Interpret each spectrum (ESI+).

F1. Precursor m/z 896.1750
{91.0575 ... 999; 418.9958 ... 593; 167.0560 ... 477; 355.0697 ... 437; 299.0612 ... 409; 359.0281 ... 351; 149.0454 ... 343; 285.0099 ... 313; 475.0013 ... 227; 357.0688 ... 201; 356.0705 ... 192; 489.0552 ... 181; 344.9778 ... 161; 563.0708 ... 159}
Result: Reads as siloxane background ion. Retention 6.4 min.

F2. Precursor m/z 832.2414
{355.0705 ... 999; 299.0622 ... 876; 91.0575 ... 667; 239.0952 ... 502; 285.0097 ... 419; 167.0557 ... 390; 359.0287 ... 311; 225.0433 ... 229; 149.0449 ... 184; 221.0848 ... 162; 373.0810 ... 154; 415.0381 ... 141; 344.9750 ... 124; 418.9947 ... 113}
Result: Reads as siloxane background ion. Retention 6.7 min.

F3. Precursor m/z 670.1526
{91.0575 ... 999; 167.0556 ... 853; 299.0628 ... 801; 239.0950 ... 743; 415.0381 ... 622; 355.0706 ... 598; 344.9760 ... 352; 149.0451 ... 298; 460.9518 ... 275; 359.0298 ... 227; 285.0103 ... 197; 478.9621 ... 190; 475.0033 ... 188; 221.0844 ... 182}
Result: Reads as siloxane background ion. Retention 7.3 min.

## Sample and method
Acquired on: Q Exactive
Study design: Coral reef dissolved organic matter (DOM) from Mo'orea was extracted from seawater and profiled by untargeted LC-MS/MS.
Run type: blank
Method: Q Exactive LC-MS/MS, PPL extract
Project: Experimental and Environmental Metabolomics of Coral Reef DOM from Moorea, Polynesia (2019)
